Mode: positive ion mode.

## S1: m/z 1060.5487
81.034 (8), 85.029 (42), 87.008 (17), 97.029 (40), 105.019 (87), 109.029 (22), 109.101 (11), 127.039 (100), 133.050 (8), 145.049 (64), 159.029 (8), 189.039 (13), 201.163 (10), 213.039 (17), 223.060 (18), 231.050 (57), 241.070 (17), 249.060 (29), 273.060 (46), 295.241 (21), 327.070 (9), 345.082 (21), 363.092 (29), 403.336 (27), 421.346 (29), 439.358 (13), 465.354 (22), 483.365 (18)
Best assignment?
Fragments with one fitting formula: 133.050 C5H9O4+, 109.101 C8H13+, 109.029 C6H5O2+, 105.019 C3H5O4+, 97.029 C5H5O2+, 87.008 C3H3O3+, 85.029 C4H5O2+, 81.034 C5H5O+. No confident formula. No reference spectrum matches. Retention time: 418 s.

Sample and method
Sample origin: Thalictrum dioicum
Mass spectrometer: Orbitrap Fusion
Run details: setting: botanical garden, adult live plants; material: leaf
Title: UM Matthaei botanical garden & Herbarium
Tags: Plant peptides
Accession: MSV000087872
